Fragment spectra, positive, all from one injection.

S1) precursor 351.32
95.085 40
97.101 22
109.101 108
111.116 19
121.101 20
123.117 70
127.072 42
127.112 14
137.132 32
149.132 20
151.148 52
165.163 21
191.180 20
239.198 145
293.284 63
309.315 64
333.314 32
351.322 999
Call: Low-mass fragments fit 151.148 C11H19+, 149.132 C11H17+, 137.132 C10H17+, 127.112 C8H15O+, 123.117 C9H15+, 121.101 C9H13+, 111.116 C8H15+, 109.101 C8H13+, 97.101 C7H13+, 95.085 C7H11+. No confident formula. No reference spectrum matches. Observed at 23.0 min.

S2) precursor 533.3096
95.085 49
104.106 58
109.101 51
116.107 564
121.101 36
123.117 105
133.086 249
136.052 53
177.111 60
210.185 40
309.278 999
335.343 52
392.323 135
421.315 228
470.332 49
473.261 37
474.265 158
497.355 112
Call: Low-mass fragments fit 133.086 C6H13O3+, 123.117 C9H15+, 116.107 C6H14NO+, 109.101 C8H13+, 104.106 C5H14NO+. No confident formula. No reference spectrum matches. Observed at 21.5 min.

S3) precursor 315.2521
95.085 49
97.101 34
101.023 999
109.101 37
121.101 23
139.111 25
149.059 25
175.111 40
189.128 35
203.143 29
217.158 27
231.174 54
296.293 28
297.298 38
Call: Low-mass fragments fit 101.023 C4H5O3+. No confident formula. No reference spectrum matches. Observed at 22.7 min.

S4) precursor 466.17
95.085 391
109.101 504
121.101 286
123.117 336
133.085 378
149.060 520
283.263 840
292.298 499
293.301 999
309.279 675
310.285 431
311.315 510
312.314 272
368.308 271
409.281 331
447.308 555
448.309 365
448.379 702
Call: Low-mass fragments fit 123.117 C9H15+, 121.101 C9H13+, 109.101 C8H13+, 95.085 C7H11+. No confident formula. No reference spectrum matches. Observed at 22.2 min.

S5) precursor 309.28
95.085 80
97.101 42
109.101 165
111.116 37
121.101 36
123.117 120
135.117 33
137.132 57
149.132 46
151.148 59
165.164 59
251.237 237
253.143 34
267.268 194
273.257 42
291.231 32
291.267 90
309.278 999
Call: Low-mass fragments fit 165.164 C12H21+, 151.148 C11H19+, 149.132 C11H17+, 137.132 C10H17+, 135.117 C10H15+, 123.117 C9H15+, 121.101 C9H13+, 111.116 C8H15+, 109.101 C8H13+, 97.101 C7H13+, 95.085 C7H11+. No confident formula. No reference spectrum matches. Observed at 18.8 min.

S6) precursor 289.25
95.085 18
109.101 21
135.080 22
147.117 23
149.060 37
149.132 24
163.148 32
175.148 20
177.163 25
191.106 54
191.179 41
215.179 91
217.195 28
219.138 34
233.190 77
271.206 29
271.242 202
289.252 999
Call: Low-mass fragments fit 109.101 C8H13+, 95.085 C7H11+. No confident formula. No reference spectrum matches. Observed at 19.2 min.

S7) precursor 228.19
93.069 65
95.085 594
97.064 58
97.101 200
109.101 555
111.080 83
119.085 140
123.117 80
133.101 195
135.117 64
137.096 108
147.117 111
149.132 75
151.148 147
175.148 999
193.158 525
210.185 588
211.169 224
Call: No confident formula. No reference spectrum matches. Observed at 23.9 min.

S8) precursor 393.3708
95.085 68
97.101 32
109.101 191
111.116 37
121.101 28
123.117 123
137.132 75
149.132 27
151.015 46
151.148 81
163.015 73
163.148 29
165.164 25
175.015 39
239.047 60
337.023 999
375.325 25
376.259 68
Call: Low-mass fragments fit 151.148 C11H19+, 137.132 C10H17+, 123.117 C9H15+, 109.101 C8H13+, 95.085 C7H11+. No confident formula. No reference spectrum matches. Observed at 23.2 min.

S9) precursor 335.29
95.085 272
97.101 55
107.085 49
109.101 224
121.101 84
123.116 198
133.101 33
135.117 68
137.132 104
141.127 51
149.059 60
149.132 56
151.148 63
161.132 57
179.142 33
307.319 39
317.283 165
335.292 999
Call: Low-mass fragments fit 141.127 C9H17O+, 135.117 C10H15+, 133.101 C10H13+, 123.116 C9H15+, 121.101 C9H13+, 109.101 C8H13+, 107.085 C8H11+, 97.101 C7H13+, 95.085 C7H11+. No confident formula. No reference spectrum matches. Observed at 21.4 min.

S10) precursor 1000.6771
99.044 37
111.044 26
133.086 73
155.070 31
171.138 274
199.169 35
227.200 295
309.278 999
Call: Low-mass fragments fit 171.138 C10H19O2+, 133.086 C6H13O3+. No confident formula. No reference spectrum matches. Observed at 22.5 min.

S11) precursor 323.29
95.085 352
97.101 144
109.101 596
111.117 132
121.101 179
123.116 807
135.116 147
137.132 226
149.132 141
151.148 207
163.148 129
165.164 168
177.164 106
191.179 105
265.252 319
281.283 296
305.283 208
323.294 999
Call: Low-mass fragments fit 123.116 C9H15+, 121.101 C9H13+, 111.117 C8H15+, 109.101 C8H13+, 97.101 C7H13+, 95.085 C7H11+. No confident formula. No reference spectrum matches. Observed at 21.4 min.

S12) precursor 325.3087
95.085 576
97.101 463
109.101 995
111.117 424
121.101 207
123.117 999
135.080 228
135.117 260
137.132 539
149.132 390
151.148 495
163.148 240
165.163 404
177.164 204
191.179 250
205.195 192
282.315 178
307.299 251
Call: Low-mass fragments fit 165.163 C12H21+, 151.148 C11H19+, 137.132 C10H17+, 123.117 C9H15+, 121.101 C9H13+, 111.117 C8H15+, 109.101 C8H13+, 97.101 C7H13+, 95.085 C7H11+. No confident formula. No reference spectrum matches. Observed at 22.0 min.

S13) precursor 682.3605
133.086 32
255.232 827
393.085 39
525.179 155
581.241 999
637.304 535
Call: No confident formula. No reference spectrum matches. Observed at 18.7 min.

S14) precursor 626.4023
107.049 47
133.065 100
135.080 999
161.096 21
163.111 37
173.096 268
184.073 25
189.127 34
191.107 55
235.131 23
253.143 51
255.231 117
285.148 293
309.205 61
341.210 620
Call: Low-mass fragments fit 135.080 C9H11O+. No confident formula. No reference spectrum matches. Observed at 20.5 min.

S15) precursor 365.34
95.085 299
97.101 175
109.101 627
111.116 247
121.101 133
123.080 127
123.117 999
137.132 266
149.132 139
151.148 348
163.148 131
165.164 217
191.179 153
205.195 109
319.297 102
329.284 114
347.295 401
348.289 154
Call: Low-mass fragments fit 165.164 C12H21+, 163.148 C12H19+, 151.148 C11H19+, 149.132 C11H17+, 137.132 C10H17+, 123.117 C9H15+, 123.080 C8H11O+, 121.101 C9H13+, 111.116 C8H15+, 109.101 C8H13+, 97.101 C7H13+, 95.085 C7H11+. No confident formula. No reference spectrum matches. Observed at 20.7 min.

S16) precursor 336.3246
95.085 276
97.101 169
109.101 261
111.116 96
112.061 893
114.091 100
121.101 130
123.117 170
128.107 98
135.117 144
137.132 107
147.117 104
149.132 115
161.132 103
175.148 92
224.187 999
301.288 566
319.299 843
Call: Low-mass fragments fit 149.132 C11H17+, 137.132 C10H17+, 135.117 C10H15+, 128.107 C7H14NO+, 123.117 C9H15+, 121.101 C9H13+, 114.091 C6H12NO+, 111.116 C8H15+, 109.101 C8H13+, 97.101 C7H13+, 95.085 C7H11+. No confident formula. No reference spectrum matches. Observed at 21.0 min.

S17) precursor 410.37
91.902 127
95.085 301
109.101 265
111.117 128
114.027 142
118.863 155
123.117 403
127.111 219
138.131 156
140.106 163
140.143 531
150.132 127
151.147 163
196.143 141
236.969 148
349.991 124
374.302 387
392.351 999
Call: Low-mass fragments fit 140.143 C9H18N+, 123.117 C9H15+, 111.117 C8H15+, 109.101 C8H13+, 95.085 C7H11+. No confident formula. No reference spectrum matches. Observed at 21.0 min.

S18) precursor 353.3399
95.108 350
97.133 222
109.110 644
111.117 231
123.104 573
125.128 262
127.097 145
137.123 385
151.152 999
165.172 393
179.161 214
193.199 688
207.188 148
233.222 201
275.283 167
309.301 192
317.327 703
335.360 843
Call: Low-mass fragments fit 127.097 C5H11N4+, 111.117 C8H15+. No confident formula. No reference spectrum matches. Observed at 23.8 min.

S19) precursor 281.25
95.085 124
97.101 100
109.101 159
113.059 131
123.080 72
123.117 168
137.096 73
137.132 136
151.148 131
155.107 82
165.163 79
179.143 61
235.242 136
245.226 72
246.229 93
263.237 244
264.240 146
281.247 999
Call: No confident formula. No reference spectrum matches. Observed at 19.7 min.

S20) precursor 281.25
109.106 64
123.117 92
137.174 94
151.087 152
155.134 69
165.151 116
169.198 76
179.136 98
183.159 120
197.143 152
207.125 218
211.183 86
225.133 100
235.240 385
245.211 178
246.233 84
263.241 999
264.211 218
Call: No confident formula. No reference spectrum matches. Observed at 20.6 min.

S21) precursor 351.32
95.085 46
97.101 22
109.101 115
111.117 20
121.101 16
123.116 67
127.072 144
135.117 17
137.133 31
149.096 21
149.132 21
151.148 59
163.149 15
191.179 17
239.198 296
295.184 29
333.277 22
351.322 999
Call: Low-mass fragments fit 151.148 C11H19+, 149.132 C11H17+, 149.096 C10H13O+, 137.133 C10H17+, 135.117 C10H15+, 123.116 C9H15+, 121.101 C9H13+, 111.117 C8H15+, 109.101 C8H13+, 97.101 C7H13+, 95.085 C7H11+. No confident formula. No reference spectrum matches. Observed at 20.7 min.

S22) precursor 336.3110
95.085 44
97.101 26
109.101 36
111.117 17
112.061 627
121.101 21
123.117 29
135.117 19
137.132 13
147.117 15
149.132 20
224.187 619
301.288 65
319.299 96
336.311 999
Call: Low-mass fragments fit 109.101 C8H13+, 95.085 C7H11+. No confident formula. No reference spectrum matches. Observed at 22.6 min.

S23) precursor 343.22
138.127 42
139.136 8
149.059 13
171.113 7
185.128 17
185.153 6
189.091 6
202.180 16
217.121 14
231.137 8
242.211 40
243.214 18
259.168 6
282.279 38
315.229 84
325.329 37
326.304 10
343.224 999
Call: Low-mass fragments fit 138.127 C9H16N+. No confident formula. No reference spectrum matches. Observed at 20.5 min.

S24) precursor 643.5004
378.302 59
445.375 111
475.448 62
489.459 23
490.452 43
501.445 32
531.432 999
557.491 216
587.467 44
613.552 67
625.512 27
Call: No confident formula. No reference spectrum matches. Observed at 22.1 min.

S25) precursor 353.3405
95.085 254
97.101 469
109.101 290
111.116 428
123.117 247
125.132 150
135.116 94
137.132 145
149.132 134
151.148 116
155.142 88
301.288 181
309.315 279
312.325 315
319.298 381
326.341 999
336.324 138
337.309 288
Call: Low-mass fragments fit 151.148 C11H19+, 149.132 C11H17+, 137.132 C10H17+, 135.116 C10H15+, 125.132 C9H17+, 123.117 C9H15+, 111.116 C8H15+, 109.101 C8H13+, 97.101 C7H13+, 95.085 C7H11+. No confident formula. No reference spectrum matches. Observed at 22.4 min.

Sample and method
Source: Homo sapiens
Mass spectrometer: LTQ Orbitrap Velos
This injection: material: primary human microvascular endothelial cells; method: lipidomics, positive mode, HSS T3 column, LTQ Orbitrap Velos; extract: MPLEx chloroform phase (lipids); treatment: icMERS-CoV infection; time: 36 h
Project: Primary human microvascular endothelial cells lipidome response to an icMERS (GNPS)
